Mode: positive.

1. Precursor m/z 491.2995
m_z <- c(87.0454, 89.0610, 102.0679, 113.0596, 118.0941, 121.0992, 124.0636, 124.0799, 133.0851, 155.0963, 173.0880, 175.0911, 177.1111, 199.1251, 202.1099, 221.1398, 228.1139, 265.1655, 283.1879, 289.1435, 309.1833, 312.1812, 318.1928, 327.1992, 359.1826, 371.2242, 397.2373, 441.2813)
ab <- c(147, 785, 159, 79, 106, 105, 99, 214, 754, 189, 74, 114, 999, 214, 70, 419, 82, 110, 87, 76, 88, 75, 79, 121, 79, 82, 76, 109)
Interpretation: By mass alone: 89.0610 C4H9O2+, 87.0454 C4H7O2+. RT 3.8 min.

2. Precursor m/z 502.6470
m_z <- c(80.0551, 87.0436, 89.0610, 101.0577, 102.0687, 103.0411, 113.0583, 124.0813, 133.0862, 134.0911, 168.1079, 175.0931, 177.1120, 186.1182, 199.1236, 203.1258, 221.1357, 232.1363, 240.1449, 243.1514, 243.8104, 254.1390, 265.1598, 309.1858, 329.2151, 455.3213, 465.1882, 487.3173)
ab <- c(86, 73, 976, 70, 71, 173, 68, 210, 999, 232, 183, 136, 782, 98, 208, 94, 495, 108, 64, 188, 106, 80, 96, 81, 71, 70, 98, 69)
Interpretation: By mass alone: 89.0610 C4H9O2+, 87.0436 C4H7O2+. RT 3.8 min.

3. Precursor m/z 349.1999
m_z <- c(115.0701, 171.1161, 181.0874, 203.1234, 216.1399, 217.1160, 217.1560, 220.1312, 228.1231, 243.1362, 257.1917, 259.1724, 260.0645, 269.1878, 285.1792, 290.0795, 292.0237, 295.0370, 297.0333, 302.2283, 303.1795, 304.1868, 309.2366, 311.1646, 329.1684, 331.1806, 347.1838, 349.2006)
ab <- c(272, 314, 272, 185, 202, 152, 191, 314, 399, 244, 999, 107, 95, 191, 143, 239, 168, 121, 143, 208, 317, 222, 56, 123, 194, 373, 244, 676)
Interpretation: Tentative composition C20H29O5+. RT 4.0 min.

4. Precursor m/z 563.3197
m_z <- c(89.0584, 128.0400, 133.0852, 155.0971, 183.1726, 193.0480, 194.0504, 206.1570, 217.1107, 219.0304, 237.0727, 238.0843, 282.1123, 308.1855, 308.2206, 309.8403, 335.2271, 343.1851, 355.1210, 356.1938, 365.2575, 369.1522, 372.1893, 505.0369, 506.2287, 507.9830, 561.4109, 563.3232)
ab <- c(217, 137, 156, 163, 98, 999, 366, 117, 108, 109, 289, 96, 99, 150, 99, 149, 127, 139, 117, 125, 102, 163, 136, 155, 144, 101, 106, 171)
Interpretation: Tentative composition C24H51O14+. A better scan would help confirm this. RT 4.0 min.

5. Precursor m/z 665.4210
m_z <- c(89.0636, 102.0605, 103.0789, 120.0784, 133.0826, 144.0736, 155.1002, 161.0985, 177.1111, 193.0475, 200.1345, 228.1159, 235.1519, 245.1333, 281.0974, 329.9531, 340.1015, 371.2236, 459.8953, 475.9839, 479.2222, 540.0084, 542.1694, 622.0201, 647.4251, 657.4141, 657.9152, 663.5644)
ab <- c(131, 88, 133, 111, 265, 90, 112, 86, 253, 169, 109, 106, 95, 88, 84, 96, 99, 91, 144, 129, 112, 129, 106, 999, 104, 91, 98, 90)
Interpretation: Tentative composition C32H61N2O12+. This ion alone may not settle the call. Much of the strong signal is not assigned to this ion. RT 3.7 min.

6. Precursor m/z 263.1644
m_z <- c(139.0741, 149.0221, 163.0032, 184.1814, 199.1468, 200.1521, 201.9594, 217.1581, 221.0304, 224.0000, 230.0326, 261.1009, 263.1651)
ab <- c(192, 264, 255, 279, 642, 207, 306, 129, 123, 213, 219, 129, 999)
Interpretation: Tentative composition C16H23O3+. RT 4.1 min.

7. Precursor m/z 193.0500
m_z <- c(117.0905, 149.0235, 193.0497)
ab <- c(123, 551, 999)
assignment <- c(NA, "C8H5O3+ (loss of C2H4O)", "C10H9O4+ (precursor)")
Interpretation: Composition C10H9O4+; not identified further. A better scan would help confirm this. RT 4.2 min.

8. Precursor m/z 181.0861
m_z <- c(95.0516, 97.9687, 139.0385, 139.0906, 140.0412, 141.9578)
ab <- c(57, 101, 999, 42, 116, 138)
assignment <- c(NA, NA, "C7H7O3+ (loss of C3H6)", NA, NA, NA)
Interpretation: [M+H]+ of C10H12O3; best candidate, uncertain: Propylparaben, CCCOC(=O)c1ccc(O)cc1. Likely class: Benzene and substituted derivatives. A better scan would help confirm this. RT 4.2 min.
Candidates for C10H12O3 [M+H]+, with the chance of each: Propylparaben, CCCOC(=O)c1ccc(O)cc1, p=0.52; Isopropylparaben, CC(C)OC(=O)c1ccc(O)cc1, p=0.30; 4-Isopropoxybenzoic acid, CC(C)Oc1ccc(C(=O)O)cc1, p=0.03; none of these, p=0.15

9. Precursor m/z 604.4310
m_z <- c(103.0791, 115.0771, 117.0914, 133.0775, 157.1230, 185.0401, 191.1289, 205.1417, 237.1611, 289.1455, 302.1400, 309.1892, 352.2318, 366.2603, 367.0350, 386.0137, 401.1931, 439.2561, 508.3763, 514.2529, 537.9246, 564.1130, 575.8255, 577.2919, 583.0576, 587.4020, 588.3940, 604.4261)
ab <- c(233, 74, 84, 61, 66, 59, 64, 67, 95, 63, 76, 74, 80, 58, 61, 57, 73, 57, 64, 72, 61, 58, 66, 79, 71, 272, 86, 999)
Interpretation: Precursor loses NH3 to 587.4020. RT 4.0 min.

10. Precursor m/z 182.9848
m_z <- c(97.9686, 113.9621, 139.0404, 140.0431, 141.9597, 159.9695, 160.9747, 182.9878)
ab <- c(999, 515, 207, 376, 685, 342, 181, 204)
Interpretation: Likely inorganic or metal-containing ion. RT 4.2 min.

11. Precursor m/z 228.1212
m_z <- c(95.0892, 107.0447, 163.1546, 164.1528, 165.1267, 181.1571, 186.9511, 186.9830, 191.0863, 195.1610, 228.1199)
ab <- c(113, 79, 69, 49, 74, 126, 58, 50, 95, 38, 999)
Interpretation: Composition C9H19NNaO4+; not identified further. This ion alone may not settle the call. RT 4.1 min.

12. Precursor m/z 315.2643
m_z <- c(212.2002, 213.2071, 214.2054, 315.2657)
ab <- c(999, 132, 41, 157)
assignment <- c("C13H26NO+", NA, NA, "C17H35N2O3+ (precursor)")
Interpretation: [M+H]+ of C17H34N2O3; best candidate, uncertain: 2-[3-(decanoylamino)propyl-dimethylazaniumyl]acetate, CCCCCCCCCC(=O)NCCC[N+](C)(C)CC(=O)[O-]. RT 4.0 min.
Candidates for C17H34N2O3 [M+H]+, with the chance of each: 2-[3-(decanoylamino)propyl-dimethylazaniumyl]acetate, CCCCCCCCCC(=O)NCCC[N+](C)(C)CC(=O)[O-], p=0.52; none of these, p=0.48

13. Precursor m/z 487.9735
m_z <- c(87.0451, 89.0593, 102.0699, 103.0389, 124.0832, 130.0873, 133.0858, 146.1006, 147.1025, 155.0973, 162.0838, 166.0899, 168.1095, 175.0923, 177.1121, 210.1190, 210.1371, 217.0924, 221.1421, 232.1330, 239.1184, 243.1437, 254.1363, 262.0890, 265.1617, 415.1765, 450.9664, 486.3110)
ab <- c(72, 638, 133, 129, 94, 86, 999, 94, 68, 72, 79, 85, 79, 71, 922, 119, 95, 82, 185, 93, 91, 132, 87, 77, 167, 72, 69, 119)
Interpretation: By mass alone: 89.0593 C4H9O2+, 87.0451 C4H7O2+. Tentative formulas, best first: C15H20BrKN3O4S2+ (score 0.32, explains 79%). RT 3.8 min.

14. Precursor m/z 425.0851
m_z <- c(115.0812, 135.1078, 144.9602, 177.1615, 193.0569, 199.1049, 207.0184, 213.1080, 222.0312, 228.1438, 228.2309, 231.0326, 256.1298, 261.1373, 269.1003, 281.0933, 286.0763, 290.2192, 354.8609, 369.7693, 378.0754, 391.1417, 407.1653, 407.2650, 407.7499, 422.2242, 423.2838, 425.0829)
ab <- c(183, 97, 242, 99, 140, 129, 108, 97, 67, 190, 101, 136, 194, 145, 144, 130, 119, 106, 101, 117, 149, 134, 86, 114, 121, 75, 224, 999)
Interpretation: Composition C20H18NaO9+; not identified further. This ion alone may not settle the call. Much of the strong signal is not assigned to this ion. RT 4.2 min.

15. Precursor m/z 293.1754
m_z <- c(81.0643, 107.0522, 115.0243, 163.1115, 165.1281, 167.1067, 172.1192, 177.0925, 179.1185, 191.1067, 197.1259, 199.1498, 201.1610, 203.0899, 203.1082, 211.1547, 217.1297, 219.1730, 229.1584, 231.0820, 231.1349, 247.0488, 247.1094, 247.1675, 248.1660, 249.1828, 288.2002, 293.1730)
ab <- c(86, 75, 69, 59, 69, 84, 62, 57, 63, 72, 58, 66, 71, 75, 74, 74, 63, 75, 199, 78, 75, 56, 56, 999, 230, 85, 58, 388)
assignment <- c(NA, NA, NA, "C11H15O+", "C11H17O+", "C10H15O2+", NA, "C11H13O2+", NA, "C12H15O2+", NA, "C15H19+ (loss of C2H6O4)", NA, NA, "C13H15O2+ (loss of C4H10O2)", NA, NA, "C15H23O+ (loss of C2H2O3)", "C16H21O+ (loss of CH2O2 + H2O)", NA, "C15H19O2+ (loss of C2H6O2)", NA, NA, "C16H23O2+ (loss of CH2O2)", NA, "C16H25O2+ (loss of CO2)", NA, "C17H25O4+ (precursor)")
Interpretation: Tentative composition C17H25O4+. RT 3.9 min.

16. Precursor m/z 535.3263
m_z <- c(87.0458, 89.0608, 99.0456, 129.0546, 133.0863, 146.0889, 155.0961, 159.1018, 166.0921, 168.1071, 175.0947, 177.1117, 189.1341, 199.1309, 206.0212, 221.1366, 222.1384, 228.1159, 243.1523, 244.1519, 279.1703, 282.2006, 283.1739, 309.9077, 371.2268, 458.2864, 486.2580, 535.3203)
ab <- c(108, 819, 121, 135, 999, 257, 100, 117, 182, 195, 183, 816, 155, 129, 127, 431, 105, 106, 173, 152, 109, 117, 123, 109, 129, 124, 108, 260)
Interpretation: By mass alone: 99.0456 C5H7O2+, 89.0608 C4H9O2+, 87.0458 C4H7O2+. RT 3.9 min.

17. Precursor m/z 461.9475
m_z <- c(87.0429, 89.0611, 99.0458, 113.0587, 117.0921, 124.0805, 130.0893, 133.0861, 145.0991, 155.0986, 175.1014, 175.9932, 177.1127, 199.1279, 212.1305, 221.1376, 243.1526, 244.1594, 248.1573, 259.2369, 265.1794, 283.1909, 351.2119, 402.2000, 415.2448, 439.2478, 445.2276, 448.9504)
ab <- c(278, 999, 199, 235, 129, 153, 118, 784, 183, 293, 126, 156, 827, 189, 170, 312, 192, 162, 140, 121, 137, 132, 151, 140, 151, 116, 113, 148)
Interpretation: By mass alone: 99.0458 C5H7O2+, 89.0611 C4H9O2+, 87.0429 C4H7O2+. RT 3.7 min.

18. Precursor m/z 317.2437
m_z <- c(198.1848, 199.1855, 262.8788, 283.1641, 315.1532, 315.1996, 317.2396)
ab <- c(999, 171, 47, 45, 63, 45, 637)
assignment <- c("C12H24NO+", NA, NA, NA, NA, NA, "C16H33N2O4+ (precursor)")
Interpretation: Tentative composition C16H33N2O4+. A better scan would help confirm this. RT 3.9 min.

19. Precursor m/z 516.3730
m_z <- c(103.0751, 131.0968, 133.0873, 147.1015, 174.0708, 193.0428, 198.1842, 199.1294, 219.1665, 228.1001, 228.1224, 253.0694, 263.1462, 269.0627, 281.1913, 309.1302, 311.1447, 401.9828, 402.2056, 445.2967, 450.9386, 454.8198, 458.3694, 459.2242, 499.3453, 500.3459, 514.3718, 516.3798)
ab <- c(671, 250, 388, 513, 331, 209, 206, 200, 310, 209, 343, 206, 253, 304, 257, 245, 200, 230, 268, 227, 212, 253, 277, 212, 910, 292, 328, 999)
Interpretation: Precursor loses NH3 to 499.3453. RT 3.9 min.

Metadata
Sample origin: Homo sapiens
Acquired on: maXis
Preparation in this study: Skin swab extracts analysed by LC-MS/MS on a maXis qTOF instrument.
Material: skin swab extract
Project: skin swabs
